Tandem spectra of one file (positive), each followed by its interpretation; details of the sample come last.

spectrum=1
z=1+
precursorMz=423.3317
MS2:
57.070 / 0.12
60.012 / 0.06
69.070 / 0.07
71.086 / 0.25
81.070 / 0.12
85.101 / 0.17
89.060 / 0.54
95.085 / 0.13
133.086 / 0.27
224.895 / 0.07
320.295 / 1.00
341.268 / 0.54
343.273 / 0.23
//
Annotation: The ion is C22H47O7+. Another ion of the same compound would help confirm this. RT = 307 s

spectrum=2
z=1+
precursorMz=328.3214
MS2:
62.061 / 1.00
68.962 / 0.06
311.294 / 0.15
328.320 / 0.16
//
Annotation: Likely NAE 18:0, CCCCCCCCCCCCCCCCCC(=O)NCCO or a close isomer (C20H41NO2, [M+H]+). Class: Organonitrogen compounds. Confidence 0.77. RT = 400 s.
Candidates for C20H41NO2 [M+H]+, with the chance of each: NAE 18:0, CCCCCCCCCCCCCCCCCC(=O)NCCO (41%); none of these (59%)

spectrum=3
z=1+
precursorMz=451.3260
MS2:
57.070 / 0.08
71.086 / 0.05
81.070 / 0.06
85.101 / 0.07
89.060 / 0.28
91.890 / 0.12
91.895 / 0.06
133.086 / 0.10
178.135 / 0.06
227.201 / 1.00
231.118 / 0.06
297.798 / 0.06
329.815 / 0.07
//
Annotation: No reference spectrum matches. Ranked ion formulas (unconfirmed): C23H47O8+ (score 0.42, explains 59%). Fragments with one fitting formula: 133.086 C6H13O3+, 89.060 C4H9O2+, 57.070 C4H9+. RT = 320 s

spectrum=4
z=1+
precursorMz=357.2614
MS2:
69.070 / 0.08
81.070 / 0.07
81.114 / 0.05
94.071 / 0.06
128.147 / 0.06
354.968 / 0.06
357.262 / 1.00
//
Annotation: The ion is C18H38NaO5+. Another ion of the same compound would help confirm this. RT = 318 s

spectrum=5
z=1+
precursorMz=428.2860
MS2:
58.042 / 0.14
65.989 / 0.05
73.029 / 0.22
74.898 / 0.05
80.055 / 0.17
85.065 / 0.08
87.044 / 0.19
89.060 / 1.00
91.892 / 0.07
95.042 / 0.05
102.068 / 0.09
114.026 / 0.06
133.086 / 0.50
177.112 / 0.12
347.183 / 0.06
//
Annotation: Ion C19H42NO9+, likely [M+NH4]+ of C19H38O9; structure open. Confidence 0.90. RT = 180 s.
Candidates for C19H38O9 [M+NH4]+, with the chance of each: C=CCOCCOCCOCCOCCOCCOCCOCCOCCO (33%); CC(C)(C)OC(=O)CCOCCOCCOCCOCCOCCOCCO (14%); C=C(C)OCCOCCOCCOCCOCCOCCOCCOCCO (8%); OCCOCCOCCOCCOCCOCCOCCOC1CCCCO1 (4%); COC(=O)CCOCCOCCOCCOCCOCCOCCOC(C)C (3%); none of these (38%)

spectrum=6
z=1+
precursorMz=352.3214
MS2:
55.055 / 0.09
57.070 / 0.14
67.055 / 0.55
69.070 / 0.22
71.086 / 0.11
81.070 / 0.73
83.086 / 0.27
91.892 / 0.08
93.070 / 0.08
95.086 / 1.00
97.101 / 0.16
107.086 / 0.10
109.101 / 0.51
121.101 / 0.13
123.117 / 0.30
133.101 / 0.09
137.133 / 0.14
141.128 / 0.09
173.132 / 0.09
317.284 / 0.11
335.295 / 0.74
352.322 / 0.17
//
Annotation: Tentatively the lipid FA 22:3 (C22H38O2, [M+NH4]+). Confidence 0.51. RT = 377 s

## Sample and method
Organism or sample type: Homo sapiens
Instrument: Q Exactive
Material: skin swab
Title: Pharm vs Control Skin study
